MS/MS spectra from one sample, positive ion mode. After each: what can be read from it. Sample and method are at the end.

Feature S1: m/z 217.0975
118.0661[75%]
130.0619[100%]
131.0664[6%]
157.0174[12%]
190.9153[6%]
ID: Composition C12H13N2O2+; not identified further. This scan alone may not settle the call. Some main peaks are unassigned, so the spectrum may be mixed. Observed at 125 s.

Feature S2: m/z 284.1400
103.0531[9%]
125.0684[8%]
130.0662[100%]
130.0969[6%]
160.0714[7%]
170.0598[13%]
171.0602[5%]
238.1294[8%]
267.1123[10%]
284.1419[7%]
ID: Composition C16H18N3O2+; not identified further. This scan alone may not settle the call. Observed at 128 s.

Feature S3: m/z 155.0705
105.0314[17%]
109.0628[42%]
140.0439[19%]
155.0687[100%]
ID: Composition C8H11O3+; not identified further. This scan alone may not settle the call. Observed at 132 s.

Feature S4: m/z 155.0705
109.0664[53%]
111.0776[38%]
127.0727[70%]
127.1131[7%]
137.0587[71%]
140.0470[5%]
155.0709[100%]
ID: Composition C8H11O3+; not identified further. This scan alone may not settle the call. Observed at 133 s.

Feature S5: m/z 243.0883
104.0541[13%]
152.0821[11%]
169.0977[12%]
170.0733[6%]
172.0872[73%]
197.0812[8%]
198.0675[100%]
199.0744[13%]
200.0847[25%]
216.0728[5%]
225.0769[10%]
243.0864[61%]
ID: Composition C12H11N4O2+; not identified further. This scan alone may not settle the call. Observed at 134 s.

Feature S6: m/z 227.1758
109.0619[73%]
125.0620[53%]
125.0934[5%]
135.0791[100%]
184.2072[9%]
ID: Ion formula probably C12H23N2O2+. Some main peaks are unassigned, so the spectrum may be mixed. Observed at 142 s.

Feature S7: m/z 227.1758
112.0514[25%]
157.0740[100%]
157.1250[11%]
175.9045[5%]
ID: Ion formula probably C12H23N2O2+. This scan alone may not settle the call. Some main peaks are unassigned, so the spectrum may be mixed. Observed at 143 s.

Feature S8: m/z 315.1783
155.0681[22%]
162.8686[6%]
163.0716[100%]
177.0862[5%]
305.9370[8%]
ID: Formula: undetermined. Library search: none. Observed at 145 s.

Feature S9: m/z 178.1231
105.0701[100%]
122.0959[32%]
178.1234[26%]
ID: [M+H]+ of C11H15NO; best candidate, uncertain: N-Phenethylpropionamide, CCC(=O)NCCc1ccccc1. Observed at 148 s.
Annotated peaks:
105.0701: C8H9+ (loss of C3H7NO)
122.0959: C8H12N+ (loss of C3H4O)
178.1234: precursor
Structure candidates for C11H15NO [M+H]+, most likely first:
N-Phenethylpropionamide, CCC(=O)NCCc1ccccc1: 0.58
1-(2-phenylethylamino)propan-2-one, CC(=O)CNCCc1ccccc1: 0.08
not listed: 0.34

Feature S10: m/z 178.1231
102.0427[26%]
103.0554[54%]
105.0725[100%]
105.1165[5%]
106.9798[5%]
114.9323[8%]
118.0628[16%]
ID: Composition C11H16NO+; not identified further. Some main peaks are unassigned, so the spectrum may be mixed. Observed at 149 s.

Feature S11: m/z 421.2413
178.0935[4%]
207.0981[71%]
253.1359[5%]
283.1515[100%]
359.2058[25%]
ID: [M+H]+ of C16H32N6O7, probably COCOCN(COC)c1nc(N(COC)COC)nc(N(COC)COC)n1. Class: Organonitrogen compounds. Observed at 174 s.
Annotated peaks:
359.2058: C14H27N6O5+ (*CN(COC)c1nc(N(COC)COC)nc(N(COC)COC)n1)
Structure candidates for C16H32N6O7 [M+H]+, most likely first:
COCOCN(COC)c1nc(N(COC)COC)nc(N(COC)COC)n1: 0.74
not listed: 0.26

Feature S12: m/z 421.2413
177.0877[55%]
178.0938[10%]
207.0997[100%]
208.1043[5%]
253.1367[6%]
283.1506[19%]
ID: [M+H]+ of C16H32N6O7, probably COCOCN(COC)c1nc(N(COC)COC)nc(N(COC)COC)n1. Class: Organonitrogen compounds. Observed at 174 s.
Annotated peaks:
283.1506: C10H23N2O7+ (loss of C6H10N4)
Structure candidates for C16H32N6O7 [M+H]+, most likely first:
COCOCN(COC)c1nc(N(COC)COC)nc(N(COC)COC)n1: 0.75
not listed: 0.25

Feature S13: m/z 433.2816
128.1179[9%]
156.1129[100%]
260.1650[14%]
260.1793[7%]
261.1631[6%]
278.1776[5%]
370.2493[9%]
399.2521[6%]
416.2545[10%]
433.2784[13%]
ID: Ion formula probably C23H37N4O4+. Observed at 175 s.
Annotated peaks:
128.1179: C6H14N3+
156.1129: C7H14N3O+
260.1650: C16H22NO2+ (loss of C7H15N3O2)
261.1631: C20H21+ (loss of C3H16N4O4)
370.2493: C22H32N3O2+ (loss of CH5NO2)
416.2545: C23H34N3O4+ (loss of NH3)
433.2784: precursor

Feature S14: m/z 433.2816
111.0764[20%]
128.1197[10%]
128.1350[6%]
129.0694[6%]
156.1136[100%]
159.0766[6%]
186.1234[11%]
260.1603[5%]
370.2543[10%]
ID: Ion formula probably C23H37N4O4+. Observed at 175 s.
Annotated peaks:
129.0694: C10H9+
156.1136: C7H14N3O+
159.0766: C6H11N2O3+
186.1234: C8H16N3O2+
260.1603: C11H22N3O4+ (loss of C12H15N)

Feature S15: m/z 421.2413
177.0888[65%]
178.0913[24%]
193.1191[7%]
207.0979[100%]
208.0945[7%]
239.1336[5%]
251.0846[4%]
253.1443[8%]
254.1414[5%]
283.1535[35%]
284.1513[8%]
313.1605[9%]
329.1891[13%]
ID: [M+H]+ of C16H32N6O7, probably COCOCN(COC)c1nc(N(COC)COC)nc(N(COC)COC)n1. Class: Organonitrogen compounds. Observed at 176 s.
Annotated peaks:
177.0888: C7H9N6+
239.1336: C7H19N4O5+ (loss of C9H14N2O2)
Structure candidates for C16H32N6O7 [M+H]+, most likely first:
COCOCN(COC)c1nc(N(COC)COC)nc(N(COC)COC)n1: 0.74
not listed: 0.26

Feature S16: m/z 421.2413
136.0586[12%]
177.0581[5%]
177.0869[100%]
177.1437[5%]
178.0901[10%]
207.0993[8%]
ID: [M+H]+ of C16H32N6O7, probably COCOCN(COC)c1nc(N(COC)COC)nc(N(COC)COC)n1. Class: Organonitrogen compounds. This scan alone may not settle the call. Observed at 177 s.
Annotated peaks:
207.0993: C8H11N6O+
Structure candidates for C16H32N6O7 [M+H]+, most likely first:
COCOCN(COC)c1nc(N(COC)COC)nc(N(COC)COC)n1: 0.71
not listed: 0.29

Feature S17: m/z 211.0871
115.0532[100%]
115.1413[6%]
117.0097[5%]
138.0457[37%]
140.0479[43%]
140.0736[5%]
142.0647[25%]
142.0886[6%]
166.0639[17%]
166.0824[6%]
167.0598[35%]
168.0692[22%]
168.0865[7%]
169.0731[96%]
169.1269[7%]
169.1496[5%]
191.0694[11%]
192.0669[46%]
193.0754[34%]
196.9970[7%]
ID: Tentatively 1-acetyl beta carboline, CC(=O)c1nccc2c1[nH]c1ccccc12 or a related isomer (C13H10N2O, [M+H]+). Observed at 191 s.
Annotated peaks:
115.0532: C9H7+ (loss of C4H4N2O)
138.0457: C11H6+•
142.0647: C10H8N+ (loss of C3H3NO)
166.0639: C12H8N+ (loss of CH3NO)
167.0598: C11H7N2+ (loss of C2H4O)
168.0692: C11H8N2+•
192.0669: C13H8N2+•
193.0754: C13H9N2+ (loss of H2O)
Structure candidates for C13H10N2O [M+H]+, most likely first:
1-acetyl beta carboline, CC(=O)c1nccc2c1[nH]c1ccccc12: 0.46
1-(1H-perimidin-2-yl)ethanone, CC(=O)C1=Nc2cccc3cccc(c23)N1: 0.06
1-(9H-pyrido[3,4-b]indol-4-yl)ethanone, CC(=O)c1cncc2[nH]c3ccccc3c12: 0.03
not listed: 0.45

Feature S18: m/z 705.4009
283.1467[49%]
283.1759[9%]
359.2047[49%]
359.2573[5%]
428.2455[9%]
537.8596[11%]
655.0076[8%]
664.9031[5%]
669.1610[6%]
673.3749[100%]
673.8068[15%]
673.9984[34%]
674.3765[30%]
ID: Losses from the precursor: CH4O to 673.3749. Formula candidates: C42H57O9+ (score 0.20, explains 59%). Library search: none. Observed at 224 s.

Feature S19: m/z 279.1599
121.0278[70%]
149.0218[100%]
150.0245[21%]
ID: Composition C16H23O4+; not identified further. This scan alone may not settle the call. Some main peaks are unassigned, so the spectrum may be mixed. Observed at 273 s.

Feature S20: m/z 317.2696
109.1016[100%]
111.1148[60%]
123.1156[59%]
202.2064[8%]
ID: Likely formula C18H36O4 ([M+H]+, ion C18H37O4+). Observed at 294 s.
Annotated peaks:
109.1016: C8H13+
123.1156: C9H15+ (loss of C9H22O4)

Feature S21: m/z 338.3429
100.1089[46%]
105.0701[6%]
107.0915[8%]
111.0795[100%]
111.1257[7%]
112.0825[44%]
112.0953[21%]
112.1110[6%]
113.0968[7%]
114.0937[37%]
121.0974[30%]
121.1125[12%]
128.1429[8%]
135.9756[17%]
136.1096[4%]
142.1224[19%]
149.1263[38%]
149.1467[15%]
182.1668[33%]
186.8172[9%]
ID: Ion formula probably C22H44NO+. Some main peaks are unassigned, so the spectrum may be mixed. Observed at 368 s.

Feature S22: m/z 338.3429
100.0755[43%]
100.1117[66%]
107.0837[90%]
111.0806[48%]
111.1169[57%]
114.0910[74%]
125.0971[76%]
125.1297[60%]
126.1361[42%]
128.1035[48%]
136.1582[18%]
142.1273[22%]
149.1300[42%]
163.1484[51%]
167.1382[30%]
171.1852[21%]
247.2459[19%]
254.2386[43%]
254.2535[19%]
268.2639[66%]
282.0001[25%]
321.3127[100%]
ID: Likely formula C22H43NO ([M+H]+, ion C22H44NO+). Observed at 370 s.

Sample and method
Species: Salinispora goodfellowii
Acquired on: 6520 Quadrupole Time-of-Flight LC/MS
Sample: extract: ethyl acetate; time: day 7; medium: A1 medium; strain: CNY_666; setting: isolation site: Madeira Islands
Data set: Salinispora chemotyping project
